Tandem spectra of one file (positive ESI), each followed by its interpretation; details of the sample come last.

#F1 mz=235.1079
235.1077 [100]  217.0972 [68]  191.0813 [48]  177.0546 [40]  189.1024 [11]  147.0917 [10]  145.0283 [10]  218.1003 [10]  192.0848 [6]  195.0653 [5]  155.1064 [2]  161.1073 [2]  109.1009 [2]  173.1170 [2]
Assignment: Tentatively 4-(2-hydroxyethyl)-6,7-dimethyl-1H-quinoxaline-2,3-dione, Cc1cc2[nH]c(=O)c(=O)n(CCO)c2cc1C (C12H14N2O3, [M+H]+). Retention time: 2.4 min.
Possible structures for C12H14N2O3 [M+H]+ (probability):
- 60% 4-(2-hydroxyethyl)-6,7-dimethyl-1H-quinoxaline-2,3-dione, Cc1cc2[nH]c(=O)c(=O)n(CCO)c2cc1C
- 6% 6-methyl-4-morpholin-4-yl-1H-furo[3,4-c]pyridin-3-one, Cc1cc2c(c(N3CCOCC3)n1)C(=O)OC2
- 34% none of these
Assigned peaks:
- 145.0283: C9H5O2+ (C3H10N2O lost)
- 147.0917: C9H11N2+ (C3H4O3 lost)
- 177.0546: C10H9O3+ (C2H6N2 lost)
- 189.1024: C11H13N2O+ (CH2O2 lost)
- 191.0813: C10H11N2O2+ (C2H4O lost)
- 217.0972: C12H13N2O2+ (H2O lost)
- 235.1077: C12H15N2O3+ (precursor)

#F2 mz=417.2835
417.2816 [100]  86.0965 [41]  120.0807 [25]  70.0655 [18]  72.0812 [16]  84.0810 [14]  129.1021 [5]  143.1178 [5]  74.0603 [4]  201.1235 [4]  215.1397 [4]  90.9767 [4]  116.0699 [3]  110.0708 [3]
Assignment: By mass alone: 120.0807 C8H10N+, 116.0699 C5H10NO2+, 110.0708 C5H8N3+, 86.0965 C5H12N+, 84.0810 C5H10N+, 74.0603 C3H8NO+, 72.0812 C4H10N+, 70.0655 C4H8N+. Commonly read as 120.0807 (phenylalanine immonium), 86.0965 (leucine or isoleucine immonium), 84.0810 (lysine or pipecolate immonium), though other structures fit. No confident formula. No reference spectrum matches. Retention time: 2.4 min.

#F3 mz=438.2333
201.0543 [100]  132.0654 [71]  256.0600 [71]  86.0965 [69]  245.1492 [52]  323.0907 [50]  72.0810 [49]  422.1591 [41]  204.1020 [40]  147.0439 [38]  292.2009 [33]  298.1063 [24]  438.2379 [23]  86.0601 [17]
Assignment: By mass alone: 132.0654 C5H10NO3+, 86.0965 C5H12N+, 86.0601 C4H8NO+, 72.0810 C4H10N+. Commonly read as 86.0965 (leucine or isoleucine immonium), though other structures fit. No confident formula. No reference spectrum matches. Retention time: 2.4 min.

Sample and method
Organism: Mus musculus
MS platform: Q Exactive
Preparation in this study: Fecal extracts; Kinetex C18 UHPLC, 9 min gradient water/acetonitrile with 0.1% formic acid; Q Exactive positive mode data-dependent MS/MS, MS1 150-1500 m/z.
Strain: C57BL/6N
Material: feces
Method: C18 UHPLC, Q Exactive, positive mode
Data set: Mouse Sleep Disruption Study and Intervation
Keywords: Sleep Disruption
MassIVE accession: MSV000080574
